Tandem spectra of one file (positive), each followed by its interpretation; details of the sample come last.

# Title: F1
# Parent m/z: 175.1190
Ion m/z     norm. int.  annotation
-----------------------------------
60.056      336
70.066      999         C4H8N+
72.082      55          C4H10N+
112.087     39
116.071     228         C5H10NO2+ loss of CH5N3
130.098     112         C5H12N3O+ loss of CH3NO
158.092     55          C6H12N3O2+ loss of NH3
175.119     152         precursor
$$$$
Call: [M+H]+ of C6H14N4O2; best candidate, uncertain: Arginine, NC(N)=NCCCC(N)C(=O)O. Likely class: Carboxylic acids and derivatives. (p = 0.69). CE 27.5.
Chance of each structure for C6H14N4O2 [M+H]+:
Arginine, NC(N)=NCCCC(N)C(=O)O (0.69)
something else (0.31)

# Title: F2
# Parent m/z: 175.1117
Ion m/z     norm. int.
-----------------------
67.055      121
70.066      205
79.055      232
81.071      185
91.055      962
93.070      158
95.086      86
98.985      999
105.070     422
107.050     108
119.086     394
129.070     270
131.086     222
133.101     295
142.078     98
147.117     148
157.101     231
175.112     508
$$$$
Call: Losses from the precursor: H2O to 157.101, CO to 147.117, C2H2O to 133.101, C2H6O to 129.070. Small ions: 157.101 C12H13+, 147.117 C11H15+, 133.101 C10H13+, 131.086 C10H11+, 129.070 C10H9+, 119.086 C9H11+, 107.050 C7H7O+, 105.070 C8H9+, 95.086 C7H11+, 93.070 C7H9+, 91.055 C7H7+, 81.071 C6H9+, 79.055 C6H7+. Possible markers: 91.055 (benzyl or tropylium). CE 27.5.

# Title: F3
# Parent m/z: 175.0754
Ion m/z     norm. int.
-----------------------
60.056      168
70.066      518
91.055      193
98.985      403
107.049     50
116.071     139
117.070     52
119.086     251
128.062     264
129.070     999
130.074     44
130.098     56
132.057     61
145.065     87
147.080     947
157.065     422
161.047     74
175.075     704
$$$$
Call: Losses from the precursor: H2O to 157.065, CO to 147.080, CH2O2 to 129.070. Small ions: 157.065 C11H9O+, 147.080 C10H11O+, 129.070 C10H9+, 119.086 C9H11+, 117.070 C9H9+, 91.055 C7H7+. Possible markers: 91.055 (benzyl or tropylium). CE 27.5.

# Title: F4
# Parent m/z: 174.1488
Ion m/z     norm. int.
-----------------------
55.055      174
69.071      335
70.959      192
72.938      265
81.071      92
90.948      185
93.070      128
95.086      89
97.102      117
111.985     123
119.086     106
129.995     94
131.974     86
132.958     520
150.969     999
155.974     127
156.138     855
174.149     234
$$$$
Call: Best ion formula, uncertain: C9H20NO2+. The call may need more than this one scan. Some main peaks are unassigned, so the spectrum may be mixed. CE 27.5.

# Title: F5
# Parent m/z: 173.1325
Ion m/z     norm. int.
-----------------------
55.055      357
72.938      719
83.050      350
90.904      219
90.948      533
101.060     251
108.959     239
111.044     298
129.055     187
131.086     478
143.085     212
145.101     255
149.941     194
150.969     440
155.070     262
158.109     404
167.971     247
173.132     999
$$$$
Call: Best ion formula, uncertain: C13H17+. The call may need more than this one scan. Some main peaks are unassigned, so the spectrum may be mixed. CE 27.5.

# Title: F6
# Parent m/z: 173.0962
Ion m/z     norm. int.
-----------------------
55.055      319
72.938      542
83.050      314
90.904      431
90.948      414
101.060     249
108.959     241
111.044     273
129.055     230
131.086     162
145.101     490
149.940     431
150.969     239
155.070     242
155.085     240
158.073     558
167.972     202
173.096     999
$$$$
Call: Best ion formula, uncertain: C12H13O+. CE 27.5.

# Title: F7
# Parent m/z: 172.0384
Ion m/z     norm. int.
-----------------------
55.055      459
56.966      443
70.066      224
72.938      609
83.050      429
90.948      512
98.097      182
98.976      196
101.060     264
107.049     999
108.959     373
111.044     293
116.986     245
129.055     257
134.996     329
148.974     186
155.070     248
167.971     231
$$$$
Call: Small ions: 111.044 C6H7O2+, 107.049 C7H7O+. CE 27.5.

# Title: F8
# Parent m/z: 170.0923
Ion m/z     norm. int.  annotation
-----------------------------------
56.966      202
83.061      174         C4H7N2+ loss of C3H5NO2
93.058      63
96.069      344
97.077      108         C5H9N2+ loss of C2H3NO2
108.081     62
109.076     353         C6H9N2+ loss of CH3NO2
116.986     67
119.019     105
124.087     999         C6H10N3+ loss of CH2O2
125.071     61          C6H9N2O+ loss of CH3NO
126.103     63          C6H12N3+ loss of CO2
128.986     63
134.060     67
134.997     76
146.996     123
152.071     423
170.093     243         precursor
$$$$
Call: [M+H]+ of C7H11N3O2; best candidate, uncertain: 1-Methyl-L-histidine, Cn1cnc(CC(N)C(=O)O)c1. Likely class: Carboxylic acids and derivatives. (p = 0.58). CE 27.5.
Chance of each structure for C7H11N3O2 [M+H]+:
1-Methyl-L-histidine, Cn1cnc(CC(N)C(=O)O)c1 (0.58)
3-methylhistidine, Cn1cncc1CC(N)C(=O)O (0.03)
something else (0.39)

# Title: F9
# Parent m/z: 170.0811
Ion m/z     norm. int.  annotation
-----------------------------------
56.966      94
79.055      44          C6H7+ loss of C2H5NO3
96.081      38
106.065     32
107.050     72          C7H7O+ loss of CH5NO2
119.019     26
121.028     47          C7H5O2+ loss of CH7NO
124.076     83          C7H10NO+ loss of CH2O2
124.087     94
125.107     107
134.060     630         C8H8NO+ loss of 2 H2O
135.044     30
136.052     35
136.062     46
152.071     999         C8H10NO2+ loss of H2O
153.055     120         C8H9O3+ loss of NH3
153.074     30
170.081     145         precursor
$$$$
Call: [M+H]+ of C8H11NO3; best candidate, uncertain: pyridoxine, Cc1ncc(CO)c(CO)c1O. Likely class: Pyridines and derivatives. (p = 0.67). CE 27.5.
Chance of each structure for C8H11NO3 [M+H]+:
pyridoxine, Cc1ncc(CO)c(CO)c1O (0.67)
5,6-bis(hydroxymethyl)-2-methylpyridin-3-ol, Cc1nc(CO)c(CO)cc1O (0.06)
3,5-bis(hydroxymethyl)-6-methyl-1H-pyridin-2-one, Cc1[nH]c(=O)c(CO)cc1CO (0.06)
something else (0.21)

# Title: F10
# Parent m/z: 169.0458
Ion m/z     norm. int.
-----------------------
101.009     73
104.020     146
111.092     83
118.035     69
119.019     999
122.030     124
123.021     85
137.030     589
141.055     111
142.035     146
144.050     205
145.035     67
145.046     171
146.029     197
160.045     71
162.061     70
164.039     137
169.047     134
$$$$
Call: Losses from the precursor: HCN to 142.035. CE 27.5.

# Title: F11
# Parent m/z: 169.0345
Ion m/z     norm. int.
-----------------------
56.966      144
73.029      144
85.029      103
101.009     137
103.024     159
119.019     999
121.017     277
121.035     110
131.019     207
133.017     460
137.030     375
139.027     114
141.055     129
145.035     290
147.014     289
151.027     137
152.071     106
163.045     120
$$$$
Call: No confident match or formula. CE 27.5.

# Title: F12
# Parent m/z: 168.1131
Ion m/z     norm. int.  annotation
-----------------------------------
57.071      32          C4H9+
69.071      50          C5H9+ loss of C3H5N3O
70.041      59
81.034      9           C5H5O+ loss of C3H9N3
81.070      15          C6H9+ loss of C2H5N3O
82.041      11          C3H4N3+ loss of C5H10O
83.048      27
85.040      120         C3H5N2O+ loss of C5H9N
98.097      19          C6H12N+ loss of C2H2N2O
99.081      19          C6H11O+ loss of C2H3N3
109.029     20
109.065     12          C7H9O+ loss of CH5N3
111.008     11
126.031     18
141.055     46
144.958     9
153.089     10
168.113     999         precursor
$$$$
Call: C8H14N3O+; most likely C8H13N3O as [M+H]+. No structure assigned. (p = 0.84). CE 27.5.

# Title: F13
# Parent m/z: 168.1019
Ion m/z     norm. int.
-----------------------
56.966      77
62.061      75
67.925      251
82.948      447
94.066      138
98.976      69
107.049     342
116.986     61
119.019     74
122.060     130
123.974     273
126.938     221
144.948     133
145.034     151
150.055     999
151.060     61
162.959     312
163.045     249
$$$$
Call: Best ion formula, uncertain: C9H14NO2+. Some main peaks are unassigned, so the spectrum may be mixed. CE 27.5.

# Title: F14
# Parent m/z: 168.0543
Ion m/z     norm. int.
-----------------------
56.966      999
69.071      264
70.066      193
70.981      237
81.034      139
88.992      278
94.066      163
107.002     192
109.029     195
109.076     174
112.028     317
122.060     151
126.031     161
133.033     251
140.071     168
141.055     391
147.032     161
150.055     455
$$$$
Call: Small ions: 122.060 C7H8NO+, 109.029 C6H5O2+, 94.066 C6H8N+. CE 27.5.

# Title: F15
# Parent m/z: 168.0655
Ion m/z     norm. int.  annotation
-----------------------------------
56.966      110
67.055      63          C5H7+
67.925      204
82.948      335
94.066      191         C6H8N+ loss of C2H2O3
98.976      144
107.049     266         C7H7O+ loss of CH3NO2
116.986     99
122.060     152         C7H8NO+ loss of CH2O2
123.974     174
126.938     150
144.948     91
145.035     105
150.055     999         C8H8NO2+ loss of H2O
151.061     79
162.959     193
163.045     153
168.065     139         precursor
$$$$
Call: C8H10NO3+; most likely C8H9NO3 as [M+H]+. No structure assigned. (p = 0.86). CE 27.5.
Chance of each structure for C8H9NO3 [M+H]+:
Pyridoxal, Cc1ncc(CO)c(C=O)c1O (0.26)
3-hydroxy-2-(1,3-oxazol-4-ylmethylidene)butanal, CC(O)C(C=O)=Cc1cocn1 (0.03)
something else (0.71)

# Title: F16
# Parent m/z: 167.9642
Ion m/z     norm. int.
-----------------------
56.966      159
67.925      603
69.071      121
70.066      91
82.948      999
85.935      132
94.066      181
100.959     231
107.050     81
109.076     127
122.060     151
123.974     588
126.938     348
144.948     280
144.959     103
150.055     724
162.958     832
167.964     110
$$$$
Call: Likely inorganic or metal-containing ion. (p = 0.80). CE 27.5.

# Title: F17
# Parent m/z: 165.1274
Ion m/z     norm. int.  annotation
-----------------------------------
67.055      485         C5H7+ loss of C6H10O
79.055      413         C6H7+ loss of C5H10O
81.071      839         C6H9+ loss of C5H8O
91.055      520         C7H7+ loss of C4H10O
93.070      439         C7H9+ loss of C4H8O
95.050      248         C6H7O+ loss of C5H10
95.086      289         C7H11+ loss of C4H6O
105.070     773         C8H9+ loss of C3H8O
107.086     288         C8H11+ loss of C3H6O
119.019     685
119.086     619         C9H11+ loss of C2H6O
121.101     647         C9H13+ loss of C2H4O
137.029     373
142.035     458
147.044     202
147.117     999         C11H15+ loss of H2O
160.045     201
165.127     931         precursor
$$$$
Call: C11H17O+; most likely C11H16O as [M+H]+. No structure assigned. Likely class: Organooxygen compounds. (p = 0.79). CE 27.5.
Chance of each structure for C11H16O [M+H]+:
bicyclo[5.3.1]undec-7-en-2-one, O=C1CCCCC2=CCCC1C2 (0.10)
something else (0.90)

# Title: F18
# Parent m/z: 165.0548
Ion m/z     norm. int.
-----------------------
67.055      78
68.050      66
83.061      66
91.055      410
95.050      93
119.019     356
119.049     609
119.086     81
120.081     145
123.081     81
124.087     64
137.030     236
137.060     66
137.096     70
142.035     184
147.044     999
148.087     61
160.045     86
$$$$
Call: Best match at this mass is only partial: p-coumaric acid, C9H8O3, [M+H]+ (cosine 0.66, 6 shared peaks). Formula candidates: C9H9O3+ 0.94. The first would be C9H8O3 as [M+H]+. Assuming C9H9O3+: main product ions: 147.044 C9H7O2+, 137.060 C8H9O2+, 119.049 C8H7O+, 95.050 C6H7O+, 91.055 C7H7+, 67.055 C5H7+. Losses from the precursor: H2O to 147.044, CH2O2 to 119.049, C2H2O3 to 91.055. CE 27.5.

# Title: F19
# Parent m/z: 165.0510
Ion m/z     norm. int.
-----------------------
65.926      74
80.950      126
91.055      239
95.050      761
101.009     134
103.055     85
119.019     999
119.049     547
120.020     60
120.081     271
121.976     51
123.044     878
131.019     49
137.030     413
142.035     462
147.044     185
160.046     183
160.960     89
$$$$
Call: Probably not a sample metabolite as such: magnesium adduct ion, MgC6H9N2O2+. (p = 0.69). CE 27.5.

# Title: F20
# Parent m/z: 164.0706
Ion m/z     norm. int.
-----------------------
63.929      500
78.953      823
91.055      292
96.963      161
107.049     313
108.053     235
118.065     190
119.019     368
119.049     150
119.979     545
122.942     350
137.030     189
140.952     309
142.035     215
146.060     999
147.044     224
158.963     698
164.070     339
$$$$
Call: Ion formula C9H10NO2+; adduct and structure open. Some main peaks are unassigned, so the spectrum may be mixed. CE 27.5.

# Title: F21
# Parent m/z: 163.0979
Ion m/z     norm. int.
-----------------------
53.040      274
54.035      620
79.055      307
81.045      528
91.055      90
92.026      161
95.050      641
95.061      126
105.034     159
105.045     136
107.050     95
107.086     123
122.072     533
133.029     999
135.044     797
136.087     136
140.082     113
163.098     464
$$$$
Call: Ion formula C8H11N4+; adduct and structure open. CE 27.5.

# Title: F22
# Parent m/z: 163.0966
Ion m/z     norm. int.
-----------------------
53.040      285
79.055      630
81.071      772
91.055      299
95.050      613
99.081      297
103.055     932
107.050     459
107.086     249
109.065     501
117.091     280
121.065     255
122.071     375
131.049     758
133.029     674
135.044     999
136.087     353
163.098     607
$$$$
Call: Ion formula C7H15O4+; adduct and structure open. CE 27.5.

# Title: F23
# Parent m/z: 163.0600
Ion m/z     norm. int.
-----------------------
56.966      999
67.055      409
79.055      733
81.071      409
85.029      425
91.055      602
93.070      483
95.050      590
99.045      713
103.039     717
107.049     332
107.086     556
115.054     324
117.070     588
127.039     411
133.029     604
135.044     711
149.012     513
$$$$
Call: Ion formula C6H11O5+; adduct and structure open. CE 27.5.

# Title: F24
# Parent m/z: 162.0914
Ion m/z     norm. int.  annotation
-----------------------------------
58.996      226
79.055      69          C6H7+ loss of C4H5NO
86.991      103
91.055      110         C7H7+ loss of C3H5NO
95.050      71          C6H7O+ loss of C4H5N
103.055     97          C8H7+ loss of C2H5NO
107.050     170         C7H7O+ loss of C3H5N
115.055     71          C9H7+ loss of CH5NO
116.017     157
117.070     219         C9H9+ loss of CH3NO
121.065     80          C8H9O+ loss of C2H3N
133.052     68          C8H7NO+•
135.044     127
144.081     193         C10H10N+ loss of H2O
145.065     535         C10H9O+ loss of NH3
147.068     91
155.060     81
162.091     999         precursor
$$$$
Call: C10H12NO+; most likely C10H11NO as [M+H]+. No structure assigned. (p = 0.86). CE 27.5.

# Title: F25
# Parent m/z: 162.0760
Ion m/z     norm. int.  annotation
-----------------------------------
56.050      204         C3H6N+
74.061      102         C3H8NO+ loss of C3H4O3
84.045      999         C4H6NO+ loss of C2H6O3
85.029      89          C4H5O2+ loss of C2H7NO2
100.040     100         C4H6NO2+ loss of C2H6O2
103.039     96          C4H7O3+ loss of C2H5NO
116.071     423         C5H10NO2+ loss of CH2O2
119.019     130
120.020     204
120.066     99          C4H10NO3+ loss of C2H2O
121.017     120
121.029     326
130.050     121         C5H8NO3+ loss of CH4O
135.044     96
138.030     125
144.065     96          C6H10NO3+ loss of H2O
157.035     113
162.076     84          precursor
$$$$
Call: [M+H]+ of C6H11NO4; best candidate, uncertain: Glutamic acid gamma methyl ester, COC(=O)CCC(N)C(=O)O. (p = 0.58). CE 27.5.
Chance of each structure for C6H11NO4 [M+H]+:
Glutamic acid gamma methyl ester, COC(=O)CCC(N)C(=O)O (0.58)
3-aminoadipic acid, NC(CCC(=O)O)CC(=O)O (0.05)
COC(=O)CCC(O)C(N)=O (in silico) (0.03)
something else (0.34)

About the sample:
Organism listed for the study: Cucurbita moschata
Instrument: Q Exactive
Project: Reference metabolome of Cucurbita moschata, several tissues, redundant spectra removed
